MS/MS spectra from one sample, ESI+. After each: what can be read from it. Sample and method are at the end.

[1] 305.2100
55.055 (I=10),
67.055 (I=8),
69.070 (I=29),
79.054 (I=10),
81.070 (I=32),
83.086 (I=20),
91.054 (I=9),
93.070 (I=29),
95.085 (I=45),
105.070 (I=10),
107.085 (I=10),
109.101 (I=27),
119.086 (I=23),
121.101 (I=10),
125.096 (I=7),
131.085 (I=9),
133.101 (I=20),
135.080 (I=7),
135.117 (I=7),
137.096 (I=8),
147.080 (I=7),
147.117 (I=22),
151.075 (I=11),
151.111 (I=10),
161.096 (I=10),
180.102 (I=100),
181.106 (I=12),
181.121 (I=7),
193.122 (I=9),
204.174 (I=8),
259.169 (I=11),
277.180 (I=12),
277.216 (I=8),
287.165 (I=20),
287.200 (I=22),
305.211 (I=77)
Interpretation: Ion formula probably C19H29O3+. Confidence 0.88. tR 269 s.
Assigned peaks: 55.055 C4H7+; 67.055 C5H7+; 69.070 C5H9+; 79.054 C6H7+; 81.070 C6H9+; 83.086 C6H11+; 91.054 C7H7+; 93.070 C7H9+; 95.085 C7H11+; 105.070 C8H9+; 107.085 C8H11+; 109.101 C8H13+; 119.086 C9H11+; 121.101 C9H13+; 125.096 C8H13O+; 131.085 C10H11+; 133.101 C10H13+; 135.080 C9H11O+; 135.117 C10H15+; 137.096 C9H13O+; 147.080 C10H11O+; 147.117 C11H15+; 151.075 C9H11O2+; 151.111 C10H15O+; 161.096 C11H13O+; 181.121 C11H17O2+; 193.122 C12H17O2+; 259.169 C17H23O2+ (C2H6O lost); 277.180 C17H25O3+ (C2H4 lost); 277.216 C18H29O2+ (CO lost); 287.200 C19H27O2+ (H2O lost); 305.211 precursor

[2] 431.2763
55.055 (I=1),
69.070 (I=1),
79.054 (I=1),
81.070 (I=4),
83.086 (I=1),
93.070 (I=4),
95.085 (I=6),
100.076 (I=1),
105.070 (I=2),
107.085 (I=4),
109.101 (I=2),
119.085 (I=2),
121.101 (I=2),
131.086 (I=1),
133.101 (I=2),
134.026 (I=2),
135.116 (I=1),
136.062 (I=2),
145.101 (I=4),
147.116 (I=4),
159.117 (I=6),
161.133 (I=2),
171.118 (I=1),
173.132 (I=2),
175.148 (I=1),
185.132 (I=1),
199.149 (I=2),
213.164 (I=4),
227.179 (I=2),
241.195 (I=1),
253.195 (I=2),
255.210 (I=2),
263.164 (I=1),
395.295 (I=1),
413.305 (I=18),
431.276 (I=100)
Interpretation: Likely formula C24H40O5 ([M+Na]+, ion C24H40NaO5+). Likely class: Steroids and steroid derivatives. Confidence 0.84. tR 271 s.
Assigned peaks: 55.055 C4H7+; 69.070 C5H9+; 79.054 C6H7+; 81.070 C6H9+; 83.086 C6H11+; 93.070 C7H9+; 95.085 C7H11+; 105.070 C8H9+; 107.085 C8H11+; 109.101 C8H13+; 119.085 C9H11+; 121.101 C9H13+; 131.086 C10H11+; 133.101 C10H13+; 135.116 C10H15+; 145.101 C11H13+; 147.116 C11H15+; 159.117 C12H15+; 161.133 C12H17+; 171.118 C13H15+; 173.132 C13H17+; 175.148 C13H19+; 185.132 C14H17+; 213.164 C16H21+; 227.179 C17H23+; 241.195 C18H25+; 263.164 C16H23O3+; 431.276 precursor
Structure candidates for C24H40O5 [M+Na]+, most likely first: cholic acid, CC(CCC(=O)O)C1CCC2C3C(O)CC4CC(O)CCC4(C)C3CC(O)C12C, p=0.22; CC(C(=O)OCCO)C1CCC2C3C(O)CC4CC(O)CCC4(C)C3CCC12C, p=0.05; 3alpha,11beta,12beta-Trihydroxy-5beta-cholan-24-oic Acid, CC(CCC(=O)O)C1CCC2C3CCC4CC(O)CCC4(C)C3C(O)C(O)C12C, p=0.04; 6a,12a-Dihydroxylithocholic acid, CC(CCC(=O)O)C1CCC2C3CC(O)C4CC(O)CCC4(C)C3CC(O)C12C, p=0.04; 1,3,12-Trihydroxycholan-24-oic acid, CC(CCC(=O)O)C1CCC2C3CCC4CC(O)CC(O)C4(C)C3CC(O)C12C, p=0.03; not listed, p=0.62

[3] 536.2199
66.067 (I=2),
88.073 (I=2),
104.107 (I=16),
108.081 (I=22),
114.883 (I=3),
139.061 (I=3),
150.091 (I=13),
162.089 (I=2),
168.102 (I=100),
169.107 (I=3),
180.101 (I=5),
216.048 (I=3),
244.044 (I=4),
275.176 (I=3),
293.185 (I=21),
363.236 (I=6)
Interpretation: Low-mass fragments fit 150.091 C9H12NO+, 108.081 C7H10N+, 104.107 C5H14NO+. Commonly read as 104.107 (choline), though other structures fit. tR 271 s.

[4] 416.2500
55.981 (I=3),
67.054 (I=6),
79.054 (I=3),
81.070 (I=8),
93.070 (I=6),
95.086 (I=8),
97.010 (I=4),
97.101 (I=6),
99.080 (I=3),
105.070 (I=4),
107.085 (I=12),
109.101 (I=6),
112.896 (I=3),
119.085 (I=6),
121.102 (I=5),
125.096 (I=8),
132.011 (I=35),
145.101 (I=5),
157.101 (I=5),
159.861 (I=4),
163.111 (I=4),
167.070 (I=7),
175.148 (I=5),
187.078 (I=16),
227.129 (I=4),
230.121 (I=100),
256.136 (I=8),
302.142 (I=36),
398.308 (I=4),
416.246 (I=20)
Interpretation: Low-mass fragments fit 157.101 C12H13+, 125.096 C8H13O+, 119.085 C9H11+, 109.101 C8H13+, 107.085 C8H11+, 97.101 C7H13+, 95.086 C7H11+, 93.070 C7H9+, 81.070 C6H9+, 67.054 C5H7+. tR 273 s.

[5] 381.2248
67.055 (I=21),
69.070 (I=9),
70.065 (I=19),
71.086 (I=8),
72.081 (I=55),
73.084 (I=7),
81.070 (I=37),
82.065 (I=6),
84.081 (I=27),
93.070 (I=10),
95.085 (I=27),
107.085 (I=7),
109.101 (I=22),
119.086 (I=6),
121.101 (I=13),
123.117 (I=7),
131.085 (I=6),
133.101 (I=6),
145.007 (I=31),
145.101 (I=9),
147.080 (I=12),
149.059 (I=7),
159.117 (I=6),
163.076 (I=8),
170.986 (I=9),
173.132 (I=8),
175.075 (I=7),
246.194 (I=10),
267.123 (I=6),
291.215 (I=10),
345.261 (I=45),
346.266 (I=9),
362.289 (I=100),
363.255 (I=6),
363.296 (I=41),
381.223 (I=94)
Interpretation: Low-mass fragments fit 173.132 C13H17+, 159.117 C12H15+, 145.101 C11H13+, 133.101 C10H13+, 131.085 C10H11+, 123.117 C9H15+, 121.101 C9H13+, 119.086 C9H11+, 109.101 C8H13+, 107.085 C8H11+, 95.085 C7H11+, 93.070 C7H9+, 84.081 C5H10N+, 82.065 C5H8N+, 81.070 C6H9+, 72.081 C4H10N+, 71.086 C5H11+, 70.065 C4H8N+, 69.070 C5H9+, 67.055 C5H7+. Commonly read as 84.081 (lysine or pipecolate immonium), 70.065 (proline immonium), though other structures fit. tR 274 s.

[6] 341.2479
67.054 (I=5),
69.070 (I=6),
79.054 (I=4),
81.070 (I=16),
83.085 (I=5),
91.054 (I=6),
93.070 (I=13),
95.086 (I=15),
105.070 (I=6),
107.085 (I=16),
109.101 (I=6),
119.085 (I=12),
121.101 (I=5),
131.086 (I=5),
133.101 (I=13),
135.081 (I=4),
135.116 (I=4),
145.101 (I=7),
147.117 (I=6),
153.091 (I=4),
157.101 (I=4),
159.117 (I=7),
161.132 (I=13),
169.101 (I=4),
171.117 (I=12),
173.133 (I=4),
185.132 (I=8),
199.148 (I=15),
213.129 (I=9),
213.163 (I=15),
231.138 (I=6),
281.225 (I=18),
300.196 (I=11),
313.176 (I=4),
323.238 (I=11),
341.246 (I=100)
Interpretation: Losses from the precursor: H2O to 323.238. Low-mass fragments fit 173.133 C13H17+, 171.117 C13H15+, 169.101 C13H13+, 161.132 C12H17+, 159.117 C12H15+, 157.101 C12H13+, 153.091 C9H13O2+, 147.117 C11H15+, 145.101 C11H13+, 135.116 C10H15+, 135.081 C9H11O+, 133.101 C10H13+, 131.086 C10H11+, 121.101 C9H13+, 119.085 C9H11+, 109.101 C8H13+, 107.085 C8H11+, 105.070 C8H9+, 95.086 C7H11+, 93.070 C7H9+, 91.054 C7H7+, 83.085 C6H11+, 81.070 C6H9+, 79.054 C6H7+, 69.070 C5H9+, 67.054 C5H7+. Commonly read as 91.054 (benzyl or tropylium), though other structures fit. tR 275 s.

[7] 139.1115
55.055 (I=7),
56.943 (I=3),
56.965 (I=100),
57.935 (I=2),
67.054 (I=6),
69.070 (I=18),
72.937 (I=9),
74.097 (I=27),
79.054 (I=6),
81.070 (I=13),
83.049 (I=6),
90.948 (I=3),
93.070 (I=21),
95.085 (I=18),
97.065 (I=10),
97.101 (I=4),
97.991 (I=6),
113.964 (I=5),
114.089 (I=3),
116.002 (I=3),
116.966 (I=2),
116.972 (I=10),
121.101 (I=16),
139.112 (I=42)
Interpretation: Composition C9H15O+; not identified further. tR 276 s.

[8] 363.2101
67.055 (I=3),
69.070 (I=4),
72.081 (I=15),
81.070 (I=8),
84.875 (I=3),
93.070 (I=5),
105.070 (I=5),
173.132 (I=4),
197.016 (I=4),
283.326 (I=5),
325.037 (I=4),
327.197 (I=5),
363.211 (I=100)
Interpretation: Ion formula probably C20H31N2O2S+. Another ion of the same compound would help confirm this. Confidence 0.55. tR 277 s.
Assigned peaks: 67.055 C5H7+; 69.070 C5H9+; 72.081 C4H10N+; 81.070 C6H9+; 93.070 C7H9+; 105.070 C8H9+; 173.132 C13H17+; 363.211 precursor

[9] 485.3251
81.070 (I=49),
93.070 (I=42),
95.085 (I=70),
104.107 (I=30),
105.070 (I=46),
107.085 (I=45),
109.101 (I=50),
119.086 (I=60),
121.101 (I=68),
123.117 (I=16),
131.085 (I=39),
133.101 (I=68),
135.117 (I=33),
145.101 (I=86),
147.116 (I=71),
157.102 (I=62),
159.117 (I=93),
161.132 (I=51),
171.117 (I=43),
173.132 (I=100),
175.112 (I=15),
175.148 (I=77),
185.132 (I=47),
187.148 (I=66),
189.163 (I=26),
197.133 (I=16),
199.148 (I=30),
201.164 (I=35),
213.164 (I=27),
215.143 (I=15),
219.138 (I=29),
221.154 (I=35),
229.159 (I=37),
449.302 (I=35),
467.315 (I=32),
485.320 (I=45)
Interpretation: Likely formula C30H44O5 ([M+H]+, ion C30H45O5+). Confidence 0.85. tR 278 s.
Assigned peaks: 81.070 C6H9+; 93.070 C7H9+; 95.085 C7H11+; 105.070 C8H9+; 107.085 C8H11+; 109.101 C8H13+; 119.086 C9H11+; 121.101 C9H13+; 123.117 C9H15+; 131.085 C10H11+; 133.101 C10H13+; 135.117 C10H15+; 145.101 C11H13+; 147.116 C11H15+; 157.102 C12H13+; 159.117 C12H15+; 161.132 C12H17+; 171.117 C13H15+; 173.132 C13H17+; 175.112 C12H15O+; 175.148 C13H19+; 185.132 C14H17+; 187.148 C14H19+; 189.163 C14H21+; 197.133 C15H17+; 199.148 C15H19+; 201.164 C15H21+; 213.164 C16H21+; 215.143 C15H19O+; 219.138 C14H19O2+; 221.154 C14H21O2+; 229.159 C16H21O+; 467.315 C30H43O4+ (H2O lost)

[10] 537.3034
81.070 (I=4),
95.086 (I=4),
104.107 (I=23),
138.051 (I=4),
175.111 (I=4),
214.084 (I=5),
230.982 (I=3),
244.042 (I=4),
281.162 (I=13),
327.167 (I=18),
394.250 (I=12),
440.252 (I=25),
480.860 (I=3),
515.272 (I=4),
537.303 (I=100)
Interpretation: Likely formula C28H42N4O5 ([M+Na]+, ion C28H42N4NaO5+). Another ion of the same compound would help confirm this. Confidence 0.74. tR 280 s.
Assigned peaks: 81.070 C6H9+; 95.086 C7H11+; 104.107 C5H14NO+; 175.111 C12H15O+; 214.084 C11H13NNaO2+; 281.162 C16H22N2NaO+; 440.252 C23H35N3NaO4+ (C5H7NO lost); 537.303 precursor

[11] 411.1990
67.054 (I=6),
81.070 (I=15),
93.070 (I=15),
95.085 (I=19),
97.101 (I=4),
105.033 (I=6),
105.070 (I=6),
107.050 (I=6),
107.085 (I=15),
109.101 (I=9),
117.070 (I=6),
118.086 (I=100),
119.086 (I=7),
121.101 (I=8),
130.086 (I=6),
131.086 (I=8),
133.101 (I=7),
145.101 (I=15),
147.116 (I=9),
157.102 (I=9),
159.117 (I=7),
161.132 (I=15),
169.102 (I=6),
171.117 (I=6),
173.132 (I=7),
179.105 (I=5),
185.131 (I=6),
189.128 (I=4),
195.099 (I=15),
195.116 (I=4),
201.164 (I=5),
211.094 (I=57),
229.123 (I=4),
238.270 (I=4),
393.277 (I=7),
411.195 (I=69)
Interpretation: Low-mass fragments fit 173.132 C13H17+, 171.117 C13H15+, 169.102 C13H13+, 161.132 C12H17+, 159.117 C12H15+, 157.102 C12H13+, 147.116 C11H15+, 145.101 C11H13+, 133.101 C10H13+, 131.086 C10H11+, 130.086 C6H12NO2+, 121.101 C9H13+, 119.086 C9H11+, 118.086 C5H12NO2+, 117.070 C9H9+, 109.101 C8H13+, 107.085 C8H11+, 107.050 C7H7O+, 105.070 C8H9+, 95.085 C7H11+, 93.070 C7H9+, 81.070 C6H9+, 67.054 C5H7+. tR 280 s.

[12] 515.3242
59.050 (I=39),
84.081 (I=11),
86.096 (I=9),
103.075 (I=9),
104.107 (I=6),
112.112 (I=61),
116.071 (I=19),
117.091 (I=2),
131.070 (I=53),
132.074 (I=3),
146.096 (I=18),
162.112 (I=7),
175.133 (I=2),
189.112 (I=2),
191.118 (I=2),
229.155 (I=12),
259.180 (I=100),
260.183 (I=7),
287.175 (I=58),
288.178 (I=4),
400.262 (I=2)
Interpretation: Likely formula C28H42N4O5 ([M+H]+, ion C28H43N4O5+). This scan alone may not settle the call. Confidence 0.73. tR 280 s.
Assigned peaks: 59.050 C3H7O+; 84.081 C5H10N+; 86.096 C5H12N+; 103.075 C5H11O2+; 104.107 C5H14NO+; 112.112 C7H14N+; 116.071 C5H10NO2+; 131.070 C6H11O3+; 146.096 C10H12N+; 162.112 C7H16NO3+; 229.155 C11H21N2O3+; 259.180 C16H23N2O+; 287.175 C17H23N2O2+

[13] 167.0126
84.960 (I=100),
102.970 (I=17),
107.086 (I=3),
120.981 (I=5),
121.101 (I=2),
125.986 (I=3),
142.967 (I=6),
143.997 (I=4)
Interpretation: Reads as inorganic or metal-containing ion. Confidence 0.80. tR 281 s.

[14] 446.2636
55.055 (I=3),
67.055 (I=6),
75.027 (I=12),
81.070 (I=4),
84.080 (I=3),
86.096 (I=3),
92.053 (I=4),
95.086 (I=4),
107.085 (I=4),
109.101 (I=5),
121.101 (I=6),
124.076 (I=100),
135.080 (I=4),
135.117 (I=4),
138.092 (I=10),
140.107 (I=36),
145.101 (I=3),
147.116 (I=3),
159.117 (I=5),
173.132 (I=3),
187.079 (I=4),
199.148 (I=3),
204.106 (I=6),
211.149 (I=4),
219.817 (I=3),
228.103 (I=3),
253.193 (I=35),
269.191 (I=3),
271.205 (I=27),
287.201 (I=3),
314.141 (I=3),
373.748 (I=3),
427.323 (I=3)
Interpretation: Low-mass fragments fit 140.107 C8H14NO+, 124.076 C7H10NO+, 121.101 C9H13+, 109.101 C8H13+, 67.055 C5H7+. tR 281 s.

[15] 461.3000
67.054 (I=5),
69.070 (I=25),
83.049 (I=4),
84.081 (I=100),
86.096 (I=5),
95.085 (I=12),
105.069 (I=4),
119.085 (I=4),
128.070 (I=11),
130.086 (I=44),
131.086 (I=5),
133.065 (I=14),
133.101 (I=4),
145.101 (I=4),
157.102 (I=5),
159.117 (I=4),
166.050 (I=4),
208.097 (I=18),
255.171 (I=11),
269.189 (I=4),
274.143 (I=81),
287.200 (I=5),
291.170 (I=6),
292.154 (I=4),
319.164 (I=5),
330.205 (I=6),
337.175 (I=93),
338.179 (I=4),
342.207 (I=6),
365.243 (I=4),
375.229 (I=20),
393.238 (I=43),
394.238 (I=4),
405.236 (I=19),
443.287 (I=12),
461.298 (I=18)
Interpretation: Likely formula C26H40N2O5 ([M+H]+, ion C26H41N2O5+). Confidence 0.89. tR 282 s.
Assigned peaks: 67.054 C5H7+; 69.070 C5H9+; 84.081 C5H10N+; 86.096 C5H12N+; 95.085 C7H11+; 119.085 C9H11+; 128.070 C6H10NO2+; 130.086 C6H12NO2+; 131.086 C10H11+; 133.065 C9H9O+; 145.101 C11H13+; 157.102 C12H13+; 208.097 C11H14NO3+; 269.189 C19H25O+; 274.143 C16H20NO3+; 287.200 C19H27O2+; 291.170 C16H23N2O3+; 292.154 C16H22NO4+; 319.164 C17H23N2O4+; 330.205 C20H28NO3+; 337.175 C17H25N2O5+; 342.207 C21H28NO3+; 365.243 C20H33N2O4+ (C6H8O lost); 375.229 C21H31N2O4+ (C5H10O lost); 393.238 C21H33N2O5+ (C5H8 lost); 394.238 C25H32NO3+ (CH9NO2 lost); 461.298 precursor

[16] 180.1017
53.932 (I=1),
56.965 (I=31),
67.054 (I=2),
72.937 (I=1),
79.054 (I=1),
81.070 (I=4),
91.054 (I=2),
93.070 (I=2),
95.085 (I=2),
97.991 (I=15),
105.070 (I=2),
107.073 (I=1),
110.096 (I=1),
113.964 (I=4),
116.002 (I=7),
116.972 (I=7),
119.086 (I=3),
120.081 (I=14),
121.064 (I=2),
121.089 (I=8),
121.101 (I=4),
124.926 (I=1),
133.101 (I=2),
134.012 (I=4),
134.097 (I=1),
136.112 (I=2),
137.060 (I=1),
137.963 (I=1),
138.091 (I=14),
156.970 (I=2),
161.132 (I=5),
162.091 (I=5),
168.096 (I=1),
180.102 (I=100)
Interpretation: Composition C10H14NO2+; not identified further. tR 283 s.

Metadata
Organism: Mus musculus
Acquired on: Q Exactive
This injection: extract: methanol-water (1:1); sleep: sleep deprivation; latitude and longitude as deposited: 42.06 N, 87.67 W; method: C18 reverse phase, positive mode, Q Exactive; strain: C57BL/6N; material: stool; treatment: BBS (control); time: surgery
Data set: ONR Primary - Stool
Keywords: sleep, GNPS, ONR, Stool, Metabolomics
MassIVE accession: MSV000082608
